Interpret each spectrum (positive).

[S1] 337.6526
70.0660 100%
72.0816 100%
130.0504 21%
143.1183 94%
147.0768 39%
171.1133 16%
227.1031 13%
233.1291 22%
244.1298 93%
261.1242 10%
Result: Fragments with one fitting formula: 130.0504 C5H8NO3+. Formula: undetermined. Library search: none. tR 368 s.

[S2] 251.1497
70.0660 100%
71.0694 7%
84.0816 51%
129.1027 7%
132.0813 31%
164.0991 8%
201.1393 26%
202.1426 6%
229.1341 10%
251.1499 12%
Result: Fragments with one fitting formula: 132.0813 C9H10N+, 129.1027 C6H13N2O+, 84.0816 C5H10N+. Formula: undetermined. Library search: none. tR 370 s.

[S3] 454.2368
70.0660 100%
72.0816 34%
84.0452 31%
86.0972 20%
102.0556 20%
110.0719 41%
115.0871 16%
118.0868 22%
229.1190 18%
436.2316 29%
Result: Fragments with one fitting formula: 118.0868 C5H12NO2+, 115.0871 C5H11N2O+, 110.0719 C5H8N3+, 102.0556 C4H8NO2+, 86.0972 C5H12N+, 84.0452 C4H6NO+. Formula: undetermined. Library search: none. tR 375 s.

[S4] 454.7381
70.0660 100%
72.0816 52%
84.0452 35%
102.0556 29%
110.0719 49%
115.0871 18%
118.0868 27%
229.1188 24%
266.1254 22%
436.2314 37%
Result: Fragments with one fitting formula: 118.0868 C5H12NO2+, 115.0871 C5H11N2O+, 110.0719 C5H8N3+, 102.0556 C4H8NO2+, 84.0452 C4H6NO+. Formula: undetermined. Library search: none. tR 377 s.

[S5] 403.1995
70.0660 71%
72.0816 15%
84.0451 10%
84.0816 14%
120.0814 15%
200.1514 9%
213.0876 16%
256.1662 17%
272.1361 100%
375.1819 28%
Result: Fragments with one fitting formula: 120.0814 C8H10N+, 84.0816 C5H10N+, 84.0451 C4H6NO+. Formula: undetermined. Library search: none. tR 379 s.

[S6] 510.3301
70.0660 29% C4H8N+
72.0816 10% C4H10N+
116.0712 10% C5H10NO2+
169.1341 2%
171.1498 11% C9H19N2O+
197.1289 4%
199.1447 14% C10H19N2O2+
213.1240 100% C10H17N2O3+
298.2132 2%
312.1922 4%
Result: [M+H]+ of C25H43N5O6; a weak lead is CC(C)C(N)C(=O)NC(C(=O)NC(C(=O)N1CCCC1C(=O)N1CCCC1C(=O)O)C(C)C)C(C)C or something close to it. Likely class: Polypeptides. Confidence 0.66. tR 381 s.
Ranked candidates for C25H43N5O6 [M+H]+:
- 66% CC(C)C(N)C(=O)NC(C(=O)NC(C(=O)N1CCCC1C(=O)N1CCCC1C(=O)O)C(C)C)C(C)C
- 34% not listed

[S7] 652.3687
70.0660 36% C4H8N+
147.0768 14% C5H11N2O3+
169.1341 17% C9H17N2O+
197.1291 12% C10H17N2O2+
213.1603 9% C11H21N2O2+
217.1189 8% C9H17N2O4+
244.1297 100% C10H18N3O4+
310.2130 11% C16H28N3O3+
314.1716 21% C14H24N3O5+
440.2515 14% C20H34N5O6+
Result: Ion C30H50N7O9+, likely [M+H]+ of C30H49N7O9; structure open. Confidence 0.88. tR 386 s.

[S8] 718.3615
70.0659 32% C4H8N+
147.0768 6% C5H11N2O3+
181.0977 7% C9H13N2O2+
203.1215 5% C9H19N2OS+
231.1172 6%
244.1298 45% C10H18N3O4+
245.1142 7% C10H17N2O5+
245.1294 6% C14H17N2O2+
341.1826 100% C15H25N4O5+
530.2850 14% C32H40N3O2S+
Result: [M+H]+ of C34H51N7O8S; a weak lead is CSCCC(NC(=O)C(N)C(C)C)C(=O)NC(Cc1ccccc1)C(=O)N1CCCC1C(=O)N1CCCC1C(=O)NC(CCC(N)=O)C(=O)O or something close to it. Likely class: Polypeptides. Confidence 0.52. tR 390 s.
Ranked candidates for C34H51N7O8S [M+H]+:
- 33% CSCCC(NC(=O)C(N)C(C)C)C(=O)NC(Cc1ccccc1)C(=O)N1CCCC1C(=O)N1CCCC1C(=O)NC(CCC(N)=O)C(=O)O
- 67% not listed

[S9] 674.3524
70.0660 100% C4H8N+
120.0814 18% C8H10N+
217.1342 20% C13H17N2O+
226.1191 17% C10H16N3O3+
244.1296 54% C10H18N3O4+
245.1295 15% C14H17N2O2+
430.2304 18% C18H32N5O7+
527.2841 21% C23H39N6O8+
546.3260 8%
674.3467 20% C32H48N7O9+ (precursor)
Result: [M+H]+ of C32H47N7O9; a weak lead is CC(C)C(NC(=O)C(CO)NC(=O)C(CCC(N)=O)NC(=O)C1CCCN1C(=O)C1CCCN1C(=O)C(N)Cc1ccccc1)C(=O)O or something close to it. Likely class: Polypeptides. Confidence 0.52. tR 393 s.
Ranked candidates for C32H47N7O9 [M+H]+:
- 19% CC(C)C(NC(=O)C(CO)NC(=O)C(CCC(N)=O)NC(=O)C1CCCN1C(=O)C1CCCN1C(=O)C(N)Cc1ccccc1)C(=O)O
- 5% CC(N)C(=O)NC(C(=O)N1CCCC1C(=O)NC(Cc1ccc(O)cc1)C(=O)N1CCCC1C(=O)NC(CCC(N)=O)C(=O)O)C(C)C
- 4% CC(C)C(NC(=O)C1CCCN1C(=O)C(N)Cc1ccccc1)C(=O)NC(CO)C(=O)N1CCCC1C(=O)NC(CCC(N)=O)C(=O)O (in silico)
- 72% not listed

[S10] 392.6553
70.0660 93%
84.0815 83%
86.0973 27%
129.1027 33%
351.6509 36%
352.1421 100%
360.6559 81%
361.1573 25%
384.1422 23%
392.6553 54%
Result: Fragments with one fitting formula: 129.1027 C6H13N2O+, 84.0815 C5H10N+. Formula: undetermined. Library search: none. tR 396 s.

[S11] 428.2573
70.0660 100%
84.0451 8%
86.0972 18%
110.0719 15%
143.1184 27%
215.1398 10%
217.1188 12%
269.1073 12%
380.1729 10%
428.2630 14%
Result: Fragments with one fitting formula: 143.1184 C7H15N2O+, 110.0719 C5H8N3+, 86.0972 C5H12N+, 84.0451 C4H6NO+. Formula: undetermined. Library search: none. tR 399 s.

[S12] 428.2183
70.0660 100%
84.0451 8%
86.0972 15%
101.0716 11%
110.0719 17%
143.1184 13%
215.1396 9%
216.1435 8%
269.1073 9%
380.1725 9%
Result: Fragments with one fitting formula: 143.1184 C7H15N2O+, 110.0719 C5H8N3+, 101.0716 C4H9N2O+, 86.0972 C5H12N+, 84.0451 C4H6NO+. Formula: undetermined. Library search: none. tR 401 s.

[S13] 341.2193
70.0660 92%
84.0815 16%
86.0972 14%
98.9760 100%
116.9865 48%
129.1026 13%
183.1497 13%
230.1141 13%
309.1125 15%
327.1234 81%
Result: Ion C16H29N4O4+, likely [M+H]+ of C16H28N4O4; structure open. Some main peaks are unassigned, so the spectrum may be mixed. tR 406 s.

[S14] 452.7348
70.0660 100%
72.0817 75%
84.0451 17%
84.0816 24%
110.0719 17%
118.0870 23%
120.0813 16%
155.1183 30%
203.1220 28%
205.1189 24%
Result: Fragments with one fitting formula: 155.1183 C8H15N2O+, 120.0813 C8H10N+, 118.0870 C5H12NO2+, 110.0719 C5H8N3+, 84.0451 C4H6NO+. Formula: undetermined. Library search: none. tR 406 s.

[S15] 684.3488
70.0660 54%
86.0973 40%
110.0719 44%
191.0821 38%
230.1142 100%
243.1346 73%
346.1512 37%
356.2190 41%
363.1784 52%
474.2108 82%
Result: Fragments with one fitting formula: 110.0719 C5H8N3+. Formula: undetermined. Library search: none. tR 408 s.

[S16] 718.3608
70.0659 30% C4H8N+
72.0817 4% C4H10N+
120.0815 18% C8H10N+
147.0768 11% C5H11N2O3+
155.1184 9% C8H15N2O+
203.1219 9% C9H19N2OS+
244.1297 54% C10H18N3O4+
245.1137 10% C10H17N2O5+
341.1827 100% C15H25N4O5+
488.2501 5%
Result: [M+H]+ of C34H51N7O8S; a weak lead is CSCCC(NC(=O)C(N)C(C)C)C(=O)NC(Cc1ccccc1)C(=O)N1CCCC1C(=O)N1CCCC1C(=O)NC(CCC(N)=O)C(=O)O or something close to it. Likely class: Polypeptides. Confidence 0.52. tR 415 s.
Ranked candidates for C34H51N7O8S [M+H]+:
- 34% CSCCC(NC(=O)C(N)C(C)C)C(=O)NC(Cc1ccccc1)C(=O)N1CCCC1C(=O)N1CCCC1C(=O)NC(CCC(N)=O)C(=O)O
- 66% not listed

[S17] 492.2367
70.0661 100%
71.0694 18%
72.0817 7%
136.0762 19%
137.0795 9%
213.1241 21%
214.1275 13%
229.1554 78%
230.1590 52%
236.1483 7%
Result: Ion formula probably C24H35N4O5S+. Likely class: Polypeptides. What was isolated is the M+1 isotope of that ion. Confidence 0.89. tR 417 s.

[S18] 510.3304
70.0660 36% C4H8N+
72.0816 13% C4H10N+
84.0815 3%
86.0972 3%
116.0711 12% C5H10NO2+
171.1495 9% C9H19N2O+
197.1292 4%
199.1448 13% C10H19N2O2+
213.1240 100% C10H17N2O3+
312.1924 5% C15H26N3O4+
Result: [M+H]+ of C25H43N5O6; a weak lead is CC(C)C(N)C(=O)NC(C(=O)NC(C(=O)N1CCCC1C(=O)N1CCCC1C(=O)O)C(C)C)C(C)C or something close to it. Likely class: Polypeptides. Confidence 0.66. tR 422 s.
Ranked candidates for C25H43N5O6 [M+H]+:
- 66% CC(C)C(N)C(=O)NC(C(=O)NC(C(=O)N1CCCC1C(=O)N1CCCC1C(=O)O)C(C)C)C(C)C
- 34% not listed

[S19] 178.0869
88.0223 3%
98.9761 3%
99.9794 3%
117.9899 2%
118.0657 5% C8H8N+ loss of C2H4O2
132.0448 8% C8H6NO+ loss of C2H6O
132.0812 18% C9H10N+ loss of CH2O2
133.9665 5%
160.0761 100% C10H10NO+ loss of H2O
178.0868 15% C10H12NO2+ (precursor)
Result: Ion formula probably C10H12NO2+. The call may need more than this one scan. Confidence 0.84. tR 424 s.
Ranked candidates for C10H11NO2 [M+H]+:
- 7% 3-(2-hydroxyethyl)-1,3-dihydroindol-2-one, O=C1Nc2ccccc2C1CCO
- 5% 3-hydroxy-1,3,4,5-tetrahydro-1-benzazepin-2-one, O=C1Nc2ccccc2CCC1O
- 3% 3a-Hydroxyfuroindoline, OC12CCOC1Nc1ccccc12
- 85% not listed

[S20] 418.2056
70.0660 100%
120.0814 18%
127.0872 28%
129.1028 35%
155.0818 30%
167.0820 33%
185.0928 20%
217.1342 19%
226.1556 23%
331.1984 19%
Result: Fragments with one fitting formula: 167.0820 C8H11N2O2+, 155.0818 C7H11N2O2+, 129.1028 C6H13N2O+, 127.0872 C6H11N2O+, 120.0814 C8H10N+. Formula: undetermined. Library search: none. tR 429 s.

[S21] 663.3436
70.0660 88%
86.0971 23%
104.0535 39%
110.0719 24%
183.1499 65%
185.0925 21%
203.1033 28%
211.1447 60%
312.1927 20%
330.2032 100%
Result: Fragments with one fitting formula: 110.0719 C5H8N3+, 86.0971 C5H12N+. Formula: undetermined. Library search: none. tR 429 s.

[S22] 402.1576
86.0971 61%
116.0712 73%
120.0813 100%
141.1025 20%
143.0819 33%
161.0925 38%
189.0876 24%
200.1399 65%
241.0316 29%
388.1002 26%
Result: Fragments with one fitting formula: 161.0925 C6H13N2O3+, 143.0819 C6H11N2O2+, 141.1025 C7H13N2O+, 120.0813 C8H10N+, 116.0712 C5H10NO2+, 86.0971 C5H12N+. Formula: undetermined. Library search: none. tR 438 s.

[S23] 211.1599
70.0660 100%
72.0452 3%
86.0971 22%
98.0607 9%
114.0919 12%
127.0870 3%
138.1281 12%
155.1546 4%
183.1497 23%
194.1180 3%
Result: Formula: undetermined. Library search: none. tR 442 s.

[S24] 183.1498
70.0660 42% C4H8N+
86.0973 8% C5H12N+ loss of C5H7NO
110.0605 4% C6H8NO+ loss of C4H11N
127.0872 17% C6H11N2O+ loss of C4H8
127.1236 8% C7H15N2+ loss of C3H4O
138.1282 100% C9H16N+ loss of CH3NO
155.1184 23% C8H15N2O+ loss of C2H4
155.1547 25% C9H19N2+ loss of CO
165.0203 4%
183.1498 65% C10H19N2O+ (precursor)
Result: Ion C10H19N2O+, likely [M+H]+ of C10H18N2O; structure open. Likely class: Carboxylic acids and derivatives. Confidence 0.74. tR 445 s.

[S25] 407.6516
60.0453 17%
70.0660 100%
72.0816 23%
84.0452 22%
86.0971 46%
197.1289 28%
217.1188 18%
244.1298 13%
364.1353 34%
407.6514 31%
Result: Fragments with one fitting formula: 86.0971 C5H12N+, 84.0452 C4H6NO+. Formula: undetermined. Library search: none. tR 447 s.

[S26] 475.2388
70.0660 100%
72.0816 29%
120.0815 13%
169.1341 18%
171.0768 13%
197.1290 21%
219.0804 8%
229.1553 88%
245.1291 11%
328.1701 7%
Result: Fragments with one fitting formula: 171.0768 C7H11N2O3+, 169.1341 C9H17N2O+, 120.0815 C8H10N+. Formula: undetermined. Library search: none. tR 451 s.

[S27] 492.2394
70.0660 90% C4H8N+
71.0694 16%
72.0816 5% C4H10N+
136.0761 20% C8H10NO+
137.0795 9%
213.1240 6% C10H17N2O3+
229.1553 100% C11H21N2O3+
230.1589 68% C12H24NOS+
235.1448 9% C13H19N2O2+
236.1483 8% C14H22NS+
Result: Ion formula probably C21H38N3O8S+. The call may need more than this one scan. Confidence 0.59. tR 457 s.

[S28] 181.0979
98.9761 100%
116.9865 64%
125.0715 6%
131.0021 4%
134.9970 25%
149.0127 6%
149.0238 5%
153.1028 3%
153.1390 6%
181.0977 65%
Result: Ion formula probably C9H13N2O2+. Another ion of the same compound would help confirm this. Some main peaks are unassigned, so the spectrum may be mixed. tR 465 s.

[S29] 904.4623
70.0659 30% C4H8N+
72.0817 10% C4H10N+
155.1180 6% C8H15N2O+
226.1193 20%
313.1517 5% C13H21N4O5+
331.1628 12% C13H23N4O6+
404.1662 5%
430.2313 11% C18H32N5O7+
527.2833 100%
674.3544 15%
Result: Ion formula probably C42H66N9O11S+. Confidence 0.77. tR 468 s.
Ranked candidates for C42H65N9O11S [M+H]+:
- 10% CSCCC(NC(=O)C(N)C(C)C)C(=O)NC(Cc1ccccc1)C(=O)N1CCCC1C(=O)N1CCCC1C(=O)NC(CCC(N)=O)C(=O)NC(CO)C(=O)NC(C(=O)O)C(C)C (in silico)
- 3% CSCCC(N)C(=O)NC(C(=O)NC(Cc1ccccc1)C(=O)N1CCCC1C(=O)N1CCCC1C(=O)NC(CCC(N)=O)C(=O)NC(CO)C(=O)NC(C(=O)O)C(C)C)C(C)C (in silico)
- 87% not listed

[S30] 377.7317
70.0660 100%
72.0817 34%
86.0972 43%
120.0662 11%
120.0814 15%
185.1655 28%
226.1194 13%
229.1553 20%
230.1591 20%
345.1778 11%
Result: Fragments with one fitting formula: 120.0814 C8H10N+, 120.0662 C4H10NO3+, 86.0972 C5H12N+. Formula: undetermined. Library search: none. tR 470 s.

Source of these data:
Organism or sample type: Rahnella aquatilis
Acquired on: Q Exactive
Study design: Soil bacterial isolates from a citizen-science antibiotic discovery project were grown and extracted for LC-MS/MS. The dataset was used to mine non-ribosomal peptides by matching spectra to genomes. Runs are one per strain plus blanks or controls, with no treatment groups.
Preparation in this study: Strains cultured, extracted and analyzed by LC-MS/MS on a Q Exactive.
Sample metadata: strain: DSM 4594
Data set: Tiny Earth JGI strains Batch 1
